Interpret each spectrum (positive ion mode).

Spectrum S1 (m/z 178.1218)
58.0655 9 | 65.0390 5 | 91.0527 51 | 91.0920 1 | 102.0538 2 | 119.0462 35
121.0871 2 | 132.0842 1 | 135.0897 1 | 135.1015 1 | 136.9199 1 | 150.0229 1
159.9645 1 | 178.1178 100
By mass alone: 65.0390 C5H5+, 58.0655 C3H8N+. Formula: undetermined. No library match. RT = 8 s

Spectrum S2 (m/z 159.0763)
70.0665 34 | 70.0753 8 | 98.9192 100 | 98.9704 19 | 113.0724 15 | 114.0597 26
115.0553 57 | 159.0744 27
Likely formula C6H10N2O3 ([M+H]+, ion C6H11N2O3+). RT = 23 s

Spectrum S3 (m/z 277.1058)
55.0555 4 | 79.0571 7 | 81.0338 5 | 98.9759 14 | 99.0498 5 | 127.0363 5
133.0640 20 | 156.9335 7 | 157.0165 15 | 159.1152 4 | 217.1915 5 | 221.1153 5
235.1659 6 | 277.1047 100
Best ion formula, uncertain: C10H17N2O7+. This spectrum alone may not be enough to confirm it. RT = 45 s

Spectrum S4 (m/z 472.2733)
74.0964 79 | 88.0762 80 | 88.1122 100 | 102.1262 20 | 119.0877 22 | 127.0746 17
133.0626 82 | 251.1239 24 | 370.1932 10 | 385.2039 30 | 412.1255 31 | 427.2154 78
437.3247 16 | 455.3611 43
Mass differences fit C2H7N to 427.2154. By mass alone: 102.1262 C6H16N+, 88.1122 C5H14N+, 88.0762 C4H10NO+, 74.0964 C4H12N+. Formula: undetermined. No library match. RT = 61 s

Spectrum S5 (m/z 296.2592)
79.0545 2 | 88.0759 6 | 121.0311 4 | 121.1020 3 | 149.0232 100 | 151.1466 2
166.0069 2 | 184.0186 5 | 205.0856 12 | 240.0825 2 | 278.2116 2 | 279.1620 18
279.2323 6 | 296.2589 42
Best ion formula, uncertain: C18H34NO2+. This spectrum alone may not be enough to confirm it. Some main peaks are unassigned, so the spectrum may be mixed. RT = 89 s

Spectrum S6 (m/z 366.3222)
88.0772 20 | 88.1118 100 | 89.0604 7 | 89.1182 3 | 133.0867 10 | 149.0254 3
177.1078 2 | 195.1225 31 <C8H19O5+ (C11H25N lost)> | 279.0969 2 | 331.2632 2 | 348.2595 4 | 349.2452 2
349.2956 67 <C19H41O5+ (NH3 lost)> | 366.3251 33
Best ion formula, uncertain: C19H44NO5+. Estimated probability 0.55. RT = 91 s

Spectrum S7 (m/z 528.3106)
104.1094 2 | 125.0020 2 | 157.1027 3 | 184.0722 21 <C5H15NO4P+> | 201.1111 3 <C10H17O4+> | 283.2644 7 <C18H35O2+>
313.2660 3 | 339.2934 4 | 387.2903 20 <C25H39O3+ (C2H8NO4P lost)> | 469.2894 14 | 510.3007 12 <C27H45NO6P+ (H2O lost)> | 511.3257 10
511.4200 6 | 528.3111 100 <precursor>
Best ion formula, uncertain: C27H47NO7P+. Likely class: Glycerophospholipids. A better scan would help confirm this. Estimated probability 0.77. RT = 92 s

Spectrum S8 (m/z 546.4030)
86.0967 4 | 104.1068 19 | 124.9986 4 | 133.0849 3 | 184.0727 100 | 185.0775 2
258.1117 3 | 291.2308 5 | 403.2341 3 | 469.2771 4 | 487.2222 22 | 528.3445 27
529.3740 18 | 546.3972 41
Mass differences fit NH3 to 529.3740. By mass alone: 104.1068 C5H14NO+. Formula: undetermined. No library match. RT = 92 s

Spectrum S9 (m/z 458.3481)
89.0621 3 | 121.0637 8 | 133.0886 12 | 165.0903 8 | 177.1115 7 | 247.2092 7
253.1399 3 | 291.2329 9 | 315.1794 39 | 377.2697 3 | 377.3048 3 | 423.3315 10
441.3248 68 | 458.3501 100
Likely formula C25H44O6 ([M+NH4]+, ion C25H48NO6+). RT = 95 s

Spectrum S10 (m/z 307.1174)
69.0332 7 <C4H5O+> | 83.0498 12 <C5H7O+> | 105.0707 6 <C8H9+> | 111.0445 10 <C6H7O2+ (C10H12O4 lost)> | 121.0299 10 | 121.1014 5 <C9H13+ (C7H6O6 lost)>
133.0631 100 <C9H9O+ (C7H10O5 lost)> | 135.0822 16 | 149.0212 15 | 173.0445 10 <C7H9O5+ (C9H10O lost)> | 243.0983 5 | 261.1090 6
289.2572 17 | 307.1173 99 <precursor>
Ion formula C16H19O6+; adduct and structure open. A better scan would help confirm this. Estimated probability 0.95. RT = 130 s

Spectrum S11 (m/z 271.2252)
67.0559 15 | 95.0868 24 <C7H11+ (C9H20O3 lost)> | 109.1012 22 <C8H13+ (C8H18O3 lost)> | 131.0831 28 | 135.1183 16 | 147.0807 39
159.1133 24 | 165.1248 33 | 171.1189 26 | 211.1464 26 | 217.1960 39 <C16H25+ (3 H2O lost)> | 235.2043 40 <C16H27O+ (2 H2O lost)>
239.1983 37 <C15H27O2+ (CH4O lost)> | 253.2140 100 <C16H29O2+ (H2O lost)>
Best ion formula, uncertain: C16H31O3+. A better scan would help confirm this. Estimated probability 0.75. RT = 135 s

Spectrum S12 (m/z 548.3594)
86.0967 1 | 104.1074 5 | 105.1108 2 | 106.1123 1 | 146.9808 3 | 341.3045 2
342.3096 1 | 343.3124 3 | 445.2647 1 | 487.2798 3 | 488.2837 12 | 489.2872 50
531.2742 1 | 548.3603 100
Best ion formula, uncertain: C26H54NNaO7P+. What was isolated is the M+2 isotope of that ion. RT = 148 s

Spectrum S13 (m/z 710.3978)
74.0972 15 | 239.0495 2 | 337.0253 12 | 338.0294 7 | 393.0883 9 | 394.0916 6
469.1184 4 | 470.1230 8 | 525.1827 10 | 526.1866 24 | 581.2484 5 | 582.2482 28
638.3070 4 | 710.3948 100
By mass alone: 74.0972 C4H12N+. Formula: undetermined. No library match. RT = 161 s

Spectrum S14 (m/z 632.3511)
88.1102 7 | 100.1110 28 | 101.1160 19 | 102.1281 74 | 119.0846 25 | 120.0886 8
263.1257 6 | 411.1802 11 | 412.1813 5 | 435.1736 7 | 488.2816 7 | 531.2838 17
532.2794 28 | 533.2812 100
By mass alone: 102.1281 C6H16N+, 100.1110 C6H14N+. Formula: undetermined. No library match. RT = 175 s

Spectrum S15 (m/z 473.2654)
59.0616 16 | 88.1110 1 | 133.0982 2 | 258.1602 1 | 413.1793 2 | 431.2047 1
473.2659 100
By mass alone: 59.0616 C2H7N2+. Candidate ion formulas, none certain: C26H37N2O6+ (score 0.14, explains 91%). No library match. RT = 176 s

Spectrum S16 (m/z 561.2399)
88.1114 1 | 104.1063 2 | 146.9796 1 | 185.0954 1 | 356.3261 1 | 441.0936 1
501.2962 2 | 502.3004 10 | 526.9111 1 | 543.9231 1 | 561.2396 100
By mass alone: 104.1063 C5H14NO+, 88.1114 C5H14N+. Formula: undetermined. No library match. RT = 182 s

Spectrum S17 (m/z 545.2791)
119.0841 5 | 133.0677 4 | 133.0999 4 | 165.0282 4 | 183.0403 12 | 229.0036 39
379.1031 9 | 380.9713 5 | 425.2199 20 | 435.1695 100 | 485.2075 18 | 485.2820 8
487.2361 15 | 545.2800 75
Candidate ion formulas, none certain: C29H42N2O6P+ (score 0.35, explains 89%). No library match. RT = 187 s

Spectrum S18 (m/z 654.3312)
337.0249 1 | 393.0855 2 | 469.1142 1 | 525.1822 8 <C25H35O8P2+ (C8H19N lost)> | 553.2594 3 | 581.2444 32 <C29H43O8P2+ (C4H11N lost)>
637.3084 100 <C33H51O8P2+ (NH3 lost)> | 654.3340 19 <precursor>
[M+NH4]+ of C33H50O8P2; best candidate, uncertain: CC(C)(C)c1ccc(OP2(=O)OCC3(CO2)COP(=O)(Oc2ccc(C(C)(C)C)cc2C(C)(C)C)OC3)c(C(C)(C)C)c1. Estimated probability 0.63. RT = 187 s.
Chance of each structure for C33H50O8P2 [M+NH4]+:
- CC(C)(C)c1ccc(OP2(=O)OCC3(CO2)COP(=O)(Oc2ccc(C(C)(C)C)cc2C(C)(C)C)OC3)c(C(C)(C)C)c1 0.63
- other 0.37

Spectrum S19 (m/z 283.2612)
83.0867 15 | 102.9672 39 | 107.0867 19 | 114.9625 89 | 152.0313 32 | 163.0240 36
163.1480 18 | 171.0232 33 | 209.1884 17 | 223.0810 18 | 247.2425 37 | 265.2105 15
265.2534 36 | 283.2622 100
Ion formula C18H35O2+; adduct and structure open. A better scan would help confirm this. RT = 204 s

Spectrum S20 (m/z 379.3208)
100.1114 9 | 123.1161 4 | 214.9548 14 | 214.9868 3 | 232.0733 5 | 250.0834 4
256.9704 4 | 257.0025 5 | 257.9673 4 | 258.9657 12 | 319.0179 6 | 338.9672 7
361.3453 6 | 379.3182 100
By mass alone: 100.1114 C6H14N+. Formula: undetermined. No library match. RT = 232 s

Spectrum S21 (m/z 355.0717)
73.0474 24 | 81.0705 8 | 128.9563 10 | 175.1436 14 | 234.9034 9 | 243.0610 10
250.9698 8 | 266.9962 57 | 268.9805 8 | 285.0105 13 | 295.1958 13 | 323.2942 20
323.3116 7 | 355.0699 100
By mass alone: 81.0705 C6H9+. Formula: undetermined. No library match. RT = 237 s

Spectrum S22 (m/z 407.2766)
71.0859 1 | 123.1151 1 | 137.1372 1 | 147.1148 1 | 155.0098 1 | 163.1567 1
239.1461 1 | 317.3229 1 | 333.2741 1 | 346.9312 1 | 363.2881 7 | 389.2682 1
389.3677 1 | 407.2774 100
Candidate ion formulas, none certain: C24H39O5+ (score 0.58, explains 34%). If C24H39O5+: fragments: 389.2682 C24H37O4+, 363.2881 C23H39O3+, 123.1151 C9H15+, 71.0859 C5H11+. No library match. RT = 238 s

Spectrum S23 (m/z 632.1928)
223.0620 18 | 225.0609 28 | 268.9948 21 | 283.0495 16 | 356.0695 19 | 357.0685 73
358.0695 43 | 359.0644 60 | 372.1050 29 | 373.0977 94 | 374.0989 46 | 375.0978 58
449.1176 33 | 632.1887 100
Candidate ion formulas, none certain: C25H34N3O16+ (score 0.08, explains 97%). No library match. RT = 239 s

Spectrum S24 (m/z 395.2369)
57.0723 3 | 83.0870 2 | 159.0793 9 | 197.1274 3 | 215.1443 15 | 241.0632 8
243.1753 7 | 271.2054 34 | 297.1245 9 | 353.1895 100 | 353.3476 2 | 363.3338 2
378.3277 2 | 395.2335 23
Mass differences fit C3H6 to 353.1895. Candidate ion formulas, none certain: C29H31O+ (score 0.48, explains 69%); C21H35N2O3S+ (score 0.22, explains 75%). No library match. RT = 279 s

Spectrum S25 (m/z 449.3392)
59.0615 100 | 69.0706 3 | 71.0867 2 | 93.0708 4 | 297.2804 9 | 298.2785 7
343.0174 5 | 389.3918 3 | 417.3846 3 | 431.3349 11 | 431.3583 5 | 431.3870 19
By mass alone: 59.0615 C2H7N2+. Candidate ion formulas, none certain: C26H45N2O4+ (score 0.19, explains 50%). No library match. RT = 308 s

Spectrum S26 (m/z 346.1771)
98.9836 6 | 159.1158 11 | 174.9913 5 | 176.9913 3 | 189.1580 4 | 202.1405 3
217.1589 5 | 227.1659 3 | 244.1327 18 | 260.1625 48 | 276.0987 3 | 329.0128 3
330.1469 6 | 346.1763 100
Candidate ion formulas, none certain: C18H24N3O4+ (score 0.33, explains 62%). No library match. RT = 320 s

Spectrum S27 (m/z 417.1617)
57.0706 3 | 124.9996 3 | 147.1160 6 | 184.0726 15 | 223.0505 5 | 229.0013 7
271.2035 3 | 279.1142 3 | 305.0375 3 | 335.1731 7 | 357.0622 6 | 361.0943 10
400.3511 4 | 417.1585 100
By mass alone: 57.0706 C4H9+. Formula: undetermined. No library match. RT = 323 s

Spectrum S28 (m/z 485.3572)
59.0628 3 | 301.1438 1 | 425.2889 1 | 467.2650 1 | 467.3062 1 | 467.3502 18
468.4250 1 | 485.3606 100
Candidate ion formulas, none certain: C26H49N2O6+ (score 0.41, explains 49%). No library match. RT = 331 s

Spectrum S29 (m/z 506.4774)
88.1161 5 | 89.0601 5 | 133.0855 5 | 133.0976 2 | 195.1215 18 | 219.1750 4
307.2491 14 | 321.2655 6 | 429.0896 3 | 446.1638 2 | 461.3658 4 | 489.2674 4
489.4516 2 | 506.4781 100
Mass differences fit NH3 to 489.4516. By mass alone: 89.0601 C4H9O2+. Formula: undetermined. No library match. RT = 345 s

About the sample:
Run type: pooled QC
Data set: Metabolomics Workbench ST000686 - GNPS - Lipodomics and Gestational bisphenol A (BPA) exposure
Tags: Metabolomics Workbench, ST000686, MS analysis
Repository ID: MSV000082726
